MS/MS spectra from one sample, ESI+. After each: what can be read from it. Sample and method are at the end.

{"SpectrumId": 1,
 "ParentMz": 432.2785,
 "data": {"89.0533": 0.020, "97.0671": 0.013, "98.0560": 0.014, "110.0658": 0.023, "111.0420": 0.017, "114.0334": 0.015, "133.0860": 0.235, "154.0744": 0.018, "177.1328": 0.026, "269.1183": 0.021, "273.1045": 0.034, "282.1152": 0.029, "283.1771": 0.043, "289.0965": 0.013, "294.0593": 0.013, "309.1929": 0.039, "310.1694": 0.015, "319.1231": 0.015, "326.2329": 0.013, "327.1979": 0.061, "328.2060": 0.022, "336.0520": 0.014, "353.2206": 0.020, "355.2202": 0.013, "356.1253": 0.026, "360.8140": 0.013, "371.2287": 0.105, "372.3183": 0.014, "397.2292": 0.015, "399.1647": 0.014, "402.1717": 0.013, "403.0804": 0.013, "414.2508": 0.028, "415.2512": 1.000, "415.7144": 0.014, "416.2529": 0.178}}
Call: Tentatively Nonaethylene glycol, OCCOCCOCCOCCOCCOCCOCCOCCOCCO (C18H38O10, [M+NH4]+). Eluted at 7.2 min.
Annotated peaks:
- 133.0860 C6H13O3+
- 327.1979 C14H31O8+
- 371.2287 C16H35O9+ loss of C2H7NO
- 415.2512 C18H39O10+ loss of NH3
Ranked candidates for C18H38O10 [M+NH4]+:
- Nonaethylene glycol, OCCOCCOCCOCCOCCOCCOCCOCCOCCO (0.62)
- none of these (0.38)

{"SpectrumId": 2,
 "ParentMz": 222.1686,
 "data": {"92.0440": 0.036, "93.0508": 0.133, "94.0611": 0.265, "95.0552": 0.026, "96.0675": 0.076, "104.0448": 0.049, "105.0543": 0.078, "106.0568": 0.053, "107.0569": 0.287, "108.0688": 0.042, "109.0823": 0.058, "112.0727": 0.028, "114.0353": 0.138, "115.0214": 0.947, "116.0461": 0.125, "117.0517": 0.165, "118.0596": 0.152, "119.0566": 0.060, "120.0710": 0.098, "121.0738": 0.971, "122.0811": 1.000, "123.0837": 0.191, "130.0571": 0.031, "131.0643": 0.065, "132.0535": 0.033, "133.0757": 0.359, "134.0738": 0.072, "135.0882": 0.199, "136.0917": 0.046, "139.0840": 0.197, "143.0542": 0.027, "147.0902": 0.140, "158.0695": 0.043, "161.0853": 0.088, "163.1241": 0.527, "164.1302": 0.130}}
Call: Tentative composition C11H20N5+. The call may need more than this one scan. Much of the strong signal is not assigned to this ion. Eluted at 7.4 min.

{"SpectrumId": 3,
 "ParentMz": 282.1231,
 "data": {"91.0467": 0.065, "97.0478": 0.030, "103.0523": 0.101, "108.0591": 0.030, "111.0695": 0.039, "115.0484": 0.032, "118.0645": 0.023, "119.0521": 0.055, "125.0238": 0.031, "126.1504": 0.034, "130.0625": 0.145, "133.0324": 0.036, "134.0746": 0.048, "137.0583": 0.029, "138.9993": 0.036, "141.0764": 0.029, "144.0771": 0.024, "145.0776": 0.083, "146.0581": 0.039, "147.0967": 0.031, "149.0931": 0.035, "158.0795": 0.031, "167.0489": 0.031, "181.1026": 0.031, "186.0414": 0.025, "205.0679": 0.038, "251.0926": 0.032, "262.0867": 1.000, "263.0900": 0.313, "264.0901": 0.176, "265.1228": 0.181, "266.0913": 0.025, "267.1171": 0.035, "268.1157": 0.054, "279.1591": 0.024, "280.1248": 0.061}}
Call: Tentative composition C16H16N3O2+. This ion alone may not settle the call. Much of the strong signal is not assigned to this ion. Eluted at 7.4 min.

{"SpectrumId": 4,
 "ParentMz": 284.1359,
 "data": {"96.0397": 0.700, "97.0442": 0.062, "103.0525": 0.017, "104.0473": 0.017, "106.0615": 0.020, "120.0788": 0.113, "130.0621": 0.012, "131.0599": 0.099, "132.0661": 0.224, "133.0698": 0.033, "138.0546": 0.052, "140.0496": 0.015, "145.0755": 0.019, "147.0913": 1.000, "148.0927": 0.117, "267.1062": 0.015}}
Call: Tentative composition C16H18N3O2+. Eluted at 7.6 min.
Annotated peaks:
- 120.0788 C8H10N+
- 131.0599 C8H7N2+
- 138.0546 C7H8NO2+
- 147.0913 C9H11N2+

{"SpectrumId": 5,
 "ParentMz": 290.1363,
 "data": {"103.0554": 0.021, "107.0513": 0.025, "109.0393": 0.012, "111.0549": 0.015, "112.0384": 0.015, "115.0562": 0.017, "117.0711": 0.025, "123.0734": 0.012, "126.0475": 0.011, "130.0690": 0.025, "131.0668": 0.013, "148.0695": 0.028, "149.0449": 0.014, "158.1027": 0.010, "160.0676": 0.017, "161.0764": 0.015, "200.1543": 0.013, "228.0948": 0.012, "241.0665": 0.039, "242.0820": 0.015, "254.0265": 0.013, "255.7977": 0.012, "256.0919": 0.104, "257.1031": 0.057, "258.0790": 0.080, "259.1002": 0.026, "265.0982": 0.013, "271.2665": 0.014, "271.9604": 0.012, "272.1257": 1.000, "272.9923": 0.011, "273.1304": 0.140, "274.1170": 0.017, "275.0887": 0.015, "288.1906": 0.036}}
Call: Tentative composition C16H20NO4+. The call may need more than this one scan. Eluted at 7.1 min.
Annotated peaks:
- 272.1257 C16H18NO3+ loss of H2O

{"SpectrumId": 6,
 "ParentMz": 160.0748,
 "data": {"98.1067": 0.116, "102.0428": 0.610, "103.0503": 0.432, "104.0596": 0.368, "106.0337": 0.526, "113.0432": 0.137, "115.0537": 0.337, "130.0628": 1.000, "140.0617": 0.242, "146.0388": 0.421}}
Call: Losses from the precursor: CH2O to 130.0628, CH3NO to 115.0537. Eluted at 7.6 min.

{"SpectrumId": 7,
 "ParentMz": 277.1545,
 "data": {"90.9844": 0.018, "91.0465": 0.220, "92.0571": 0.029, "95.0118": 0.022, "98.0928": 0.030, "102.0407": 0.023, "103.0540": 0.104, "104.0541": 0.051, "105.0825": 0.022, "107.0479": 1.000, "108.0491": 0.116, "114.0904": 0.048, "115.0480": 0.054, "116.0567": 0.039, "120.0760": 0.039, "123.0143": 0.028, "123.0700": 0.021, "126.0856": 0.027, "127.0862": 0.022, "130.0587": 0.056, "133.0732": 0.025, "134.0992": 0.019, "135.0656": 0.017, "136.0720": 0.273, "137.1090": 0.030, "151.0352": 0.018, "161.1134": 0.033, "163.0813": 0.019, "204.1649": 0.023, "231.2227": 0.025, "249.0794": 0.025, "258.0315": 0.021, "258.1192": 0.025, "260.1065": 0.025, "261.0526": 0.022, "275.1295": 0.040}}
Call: [M+H]+ of C15H20N2O3; a weak lead is Cyclo(Tyr-Leu), CC(C)CC1NC(=O)C(Cc2ccc(O)cc2)NC1=O or something close to it. This scan alone may not settle the call. Eluted at 7.2 min.
Annotated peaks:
- 103.0540 C8H7+
- 107.0479 C7H7O+
- 114.0904 C6H12NO+
- 115.0480 C4H7N2O2+
Ranked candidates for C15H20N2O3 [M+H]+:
- Cyclo(Tyr-Leu), CC(C)CC1NC(=O)C(Cc2ccc(O)cc2)NC1=O (0.35)
- none of these (0.65)

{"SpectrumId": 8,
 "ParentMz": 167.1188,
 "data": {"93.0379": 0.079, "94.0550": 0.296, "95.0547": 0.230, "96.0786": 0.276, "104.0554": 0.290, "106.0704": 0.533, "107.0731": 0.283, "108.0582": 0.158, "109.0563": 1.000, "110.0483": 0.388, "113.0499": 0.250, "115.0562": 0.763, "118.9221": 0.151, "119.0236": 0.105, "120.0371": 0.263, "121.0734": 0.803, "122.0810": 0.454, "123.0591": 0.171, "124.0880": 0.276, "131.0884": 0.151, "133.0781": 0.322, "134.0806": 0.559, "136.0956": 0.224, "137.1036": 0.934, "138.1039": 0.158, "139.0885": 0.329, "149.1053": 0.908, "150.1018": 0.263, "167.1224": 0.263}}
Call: Tentative composition C9H15N2O+. This scan alone may not settle the call. Much of the strong signal is not assigned to this ion. Eluted at 7.2 min.

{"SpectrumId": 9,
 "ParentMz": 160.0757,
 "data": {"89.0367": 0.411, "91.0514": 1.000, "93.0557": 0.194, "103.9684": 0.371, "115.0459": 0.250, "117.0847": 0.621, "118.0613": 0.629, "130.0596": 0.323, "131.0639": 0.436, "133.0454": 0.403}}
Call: Tentative composition C10H10NO+. This scan alone may not settle the call. Much of the strong signal is not assigned to this ion. Eluted at 7.1 min.

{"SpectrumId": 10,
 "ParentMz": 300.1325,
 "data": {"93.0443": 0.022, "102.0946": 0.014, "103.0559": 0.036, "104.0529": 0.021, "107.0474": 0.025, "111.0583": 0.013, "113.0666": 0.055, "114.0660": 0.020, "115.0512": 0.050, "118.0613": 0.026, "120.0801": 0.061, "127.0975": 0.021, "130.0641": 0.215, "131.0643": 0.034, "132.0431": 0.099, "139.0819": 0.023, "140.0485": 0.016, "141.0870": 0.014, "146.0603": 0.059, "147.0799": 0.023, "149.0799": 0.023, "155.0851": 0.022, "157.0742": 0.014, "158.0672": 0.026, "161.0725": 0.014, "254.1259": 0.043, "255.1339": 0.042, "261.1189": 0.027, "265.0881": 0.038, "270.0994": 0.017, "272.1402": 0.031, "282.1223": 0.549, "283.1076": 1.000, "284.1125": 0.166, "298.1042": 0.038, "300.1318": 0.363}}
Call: Candidate ion formulas, none certain: C16H18N3O3+ (score 0.82, explains 80%). If right, neutral C16H17N3O3, [M+H]+. Under C16H18N3O3+: fragments: 283.1076 C16H15N2O3+, 282.1223 C16H16N3O2+, 254.1259 C15H16N3O+, 146.0603 C9H8NO+, 132.0431 C8H6NO+, 130.0641 C9H8N+, 120.0801 C8H10N+, 115.0512 C4H7N2O2+. Losses from the precursor: H2O to 282.1223. Eluted at 7.2 min.

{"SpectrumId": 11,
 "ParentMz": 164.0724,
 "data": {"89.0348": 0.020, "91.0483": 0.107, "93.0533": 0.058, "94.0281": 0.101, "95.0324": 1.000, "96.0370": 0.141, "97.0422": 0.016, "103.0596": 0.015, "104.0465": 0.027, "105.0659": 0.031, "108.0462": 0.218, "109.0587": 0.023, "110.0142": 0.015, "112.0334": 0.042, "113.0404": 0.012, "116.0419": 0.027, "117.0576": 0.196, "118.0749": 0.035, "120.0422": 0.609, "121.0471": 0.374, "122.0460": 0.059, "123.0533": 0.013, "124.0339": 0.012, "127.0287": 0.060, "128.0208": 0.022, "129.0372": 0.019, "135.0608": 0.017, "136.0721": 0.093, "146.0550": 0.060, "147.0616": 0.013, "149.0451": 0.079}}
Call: Ion C9H10NO2+, likely [M+H]+ of C9H9NO2; structure open. Much of the strong signal is not assigned to this ion. Eluted at 7.0 min.

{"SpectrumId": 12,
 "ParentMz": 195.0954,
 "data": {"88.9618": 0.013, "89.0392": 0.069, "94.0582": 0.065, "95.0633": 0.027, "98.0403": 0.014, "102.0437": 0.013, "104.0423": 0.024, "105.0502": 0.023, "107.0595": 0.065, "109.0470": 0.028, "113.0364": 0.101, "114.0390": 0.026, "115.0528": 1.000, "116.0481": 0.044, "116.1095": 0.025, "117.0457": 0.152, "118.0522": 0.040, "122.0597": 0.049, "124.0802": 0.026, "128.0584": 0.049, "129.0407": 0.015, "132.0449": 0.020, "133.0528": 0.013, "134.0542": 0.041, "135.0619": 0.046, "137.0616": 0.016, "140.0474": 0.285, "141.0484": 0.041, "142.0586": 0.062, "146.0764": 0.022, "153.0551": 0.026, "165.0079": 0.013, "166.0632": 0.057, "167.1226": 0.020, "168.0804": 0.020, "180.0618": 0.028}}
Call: Candidate ion formulas, none certain: C10H15N2S+ (score 0.27, explains 45%). By mass alone: 142.0586 C5H8N3O2+. Eluted at 7.2 min.

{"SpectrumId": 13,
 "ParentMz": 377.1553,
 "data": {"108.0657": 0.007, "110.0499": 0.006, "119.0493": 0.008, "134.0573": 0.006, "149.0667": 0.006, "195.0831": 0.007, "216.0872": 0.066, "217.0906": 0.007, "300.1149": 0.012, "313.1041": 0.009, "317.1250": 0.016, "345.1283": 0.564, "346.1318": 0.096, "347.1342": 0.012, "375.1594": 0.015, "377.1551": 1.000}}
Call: Candidate ion formulas, none certain: C15H25N2O9+ (score 0.19, explains 89%). Losses from the precursor: CH4O to 345.1283. Eluted at 7.2 min.

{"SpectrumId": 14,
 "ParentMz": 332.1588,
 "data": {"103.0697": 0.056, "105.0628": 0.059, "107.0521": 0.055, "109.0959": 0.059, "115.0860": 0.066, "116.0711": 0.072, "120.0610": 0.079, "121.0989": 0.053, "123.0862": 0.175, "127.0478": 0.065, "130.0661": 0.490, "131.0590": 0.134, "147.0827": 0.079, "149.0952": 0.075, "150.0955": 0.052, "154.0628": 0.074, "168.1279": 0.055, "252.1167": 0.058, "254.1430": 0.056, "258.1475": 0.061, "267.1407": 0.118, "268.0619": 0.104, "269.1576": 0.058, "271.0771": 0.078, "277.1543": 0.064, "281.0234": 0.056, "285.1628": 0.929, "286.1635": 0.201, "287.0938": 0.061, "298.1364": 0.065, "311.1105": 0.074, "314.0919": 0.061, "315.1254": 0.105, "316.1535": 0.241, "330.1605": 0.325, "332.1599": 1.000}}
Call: By mass alone: 116.0711 C5H10NO2+, 115.0860 C5H11N2O+. Eluted at 6.9 min.

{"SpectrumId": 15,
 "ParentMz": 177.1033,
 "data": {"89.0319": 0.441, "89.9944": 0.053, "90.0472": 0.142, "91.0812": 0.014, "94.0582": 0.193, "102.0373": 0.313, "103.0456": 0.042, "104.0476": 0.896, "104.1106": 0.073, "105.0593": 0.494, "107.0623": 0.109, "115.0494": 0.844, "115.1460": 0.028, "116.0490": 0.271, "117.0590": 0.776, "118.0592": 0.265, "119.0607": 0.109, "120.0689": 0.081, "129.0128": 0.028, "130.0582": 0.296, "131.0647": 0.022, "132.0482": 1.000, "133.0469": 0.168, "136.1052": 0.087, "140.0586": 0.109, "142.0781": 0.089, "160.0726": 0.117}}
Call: Tentative composition C10H13N2O+. Much of the strong signal is not assigned to this ion. Eluted at 7.6 min.

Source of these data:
Organism: Bacteria (unidentified marine isolate)
Instrument: micrOTOF-Q II
Study design: Marine bacteria isolates were grown in A1 liquid medium and extracted with ethyl acetate for molecular networking. Isolates are annotated with insecticidal and cytotoxic activity and origin.
This injection: material: bacterial culture extract; medium: A1 liquid medium; extract: ethyl acetate; method: C18 reverse phase, ESI positive, micrOTOF-Q II; insecticidal activity class: C
Project: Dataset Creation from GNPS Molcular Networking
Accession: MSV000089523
